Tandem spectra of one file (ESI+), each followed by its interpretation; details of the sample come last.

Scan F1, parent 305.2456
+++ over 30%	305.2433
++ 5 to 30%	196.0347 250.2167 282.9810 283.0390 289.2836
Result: Tentative composition C18H34NaO2+. Another ion of the same compound would help confirm this. Elutes at 66 s.

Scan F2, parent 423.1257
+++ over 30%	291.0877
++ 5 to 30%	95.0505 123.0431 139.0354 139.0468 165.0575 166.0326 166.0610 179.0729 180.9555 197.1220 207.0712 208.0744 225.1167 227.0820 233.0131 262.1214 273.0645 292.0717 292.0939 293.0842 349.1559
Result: [M+H]+ of C20H22O10; a weak lead is Oc1ccc(C2Oc3cc(OC4OCC(O)C(O)C4O)cc(O)c3CC2O)cc1O or something close to it. Likely class: Flavonoids. Elutes at 98 s.
Structure candidates for C20H22O10 [M+H]+, most likely first: Oc1ccc(C2Oc3cc(OC4OCC(O)C(O)C4O)cc(O)c3CC2O)cc1O: 34%; Oc1cc(OC2OCC(O)C(O)C2O)c2c(c1)OC(c1ccc(O)c(O)c1)C(O)C2: 7%; OCC1OC(Oc2cc(O)c3c(c2)OC(c2ccc(O)c(O)c2)C(O)C3)C(O)C1O: 4%; Oc1cc(O)c2c(c1)OC(c1ccc(O)c(O)c1)C(OC1OCC(O)C(O)C1O)C2: 3%; none of these: 52%
Annotated peaks: m/z 291.0877 C15H15O6+; m/z 123.0431 C7H7O2+; m/z 95.0505 C6H7O+

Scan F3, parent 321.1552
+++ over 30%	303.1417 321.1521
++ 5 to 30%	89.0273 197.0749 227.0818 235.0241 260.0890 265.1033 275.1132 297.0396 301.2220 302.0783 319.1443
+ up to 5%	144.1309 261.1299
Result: Mass differences fit C2H6O to 275.1132. Candidate ion formulas, none certain: C15H21N4O4+ (score 0.22, explains 50%). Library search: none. Elutes at 113 s.

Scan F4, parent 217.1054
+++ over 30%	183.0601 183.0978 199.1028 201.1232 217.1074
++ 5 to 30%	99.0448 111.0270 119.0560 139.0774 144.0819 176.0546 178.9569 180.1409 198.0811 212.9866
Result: Tentative composition C10H17O5+. Another ion of the same compound would help confirm this. Some main peaks are unassigned, so the spectrum may be mixed. Elutes at 115 s.

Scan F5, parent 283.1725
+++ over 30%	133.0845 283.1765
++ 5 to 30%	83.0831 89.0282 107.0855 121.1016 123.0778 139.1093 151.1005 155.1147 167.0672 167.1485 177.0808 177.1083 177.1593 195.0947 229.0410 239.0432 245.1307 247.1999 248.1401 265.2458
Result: Ion formula C12H27O7+; adduct and structure open. This scan alone may not settle the call. Some main peaks are unassigned, so the spectrum may be mixed. Elutes at 125 s.

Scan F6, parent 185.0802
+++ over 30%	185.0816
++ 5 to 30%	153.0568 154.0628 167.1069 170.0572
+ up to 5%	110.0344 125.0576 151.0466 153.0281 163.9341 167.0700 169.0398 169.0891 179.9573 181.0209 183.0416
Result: Ion formula C9H13O4+; adduct and structure open. Elutes at 131 s.

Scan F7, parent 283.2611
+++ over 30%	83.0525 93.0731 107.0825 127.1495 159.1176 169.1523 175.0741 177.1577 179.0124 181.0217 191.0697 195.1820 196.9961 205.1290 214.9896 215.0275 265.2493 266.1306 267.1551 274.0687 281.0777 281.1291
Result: Tentative composition C18H35O2+. This scan alone may not settle the call. Some main peaks are unassigned, so the spectrum may be mixed. Elutes at 138 s.

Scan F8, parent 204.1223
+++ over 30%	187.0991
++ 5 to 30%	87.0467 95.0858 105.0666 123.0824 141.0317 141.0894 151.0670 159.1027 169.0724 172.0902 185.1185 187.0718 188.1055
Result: Ion formula C9H18NO4+; adduct and structure open. This scan alone may not settle the call. Elutes at 144 s.

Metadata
Source given for the study: environmental samples
Instrument: maXis
Treatment: cadaver decomposition
Material: soil swab near human cadaver
Method: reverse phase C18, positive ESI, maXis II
Setting: temperate forest facility
Study: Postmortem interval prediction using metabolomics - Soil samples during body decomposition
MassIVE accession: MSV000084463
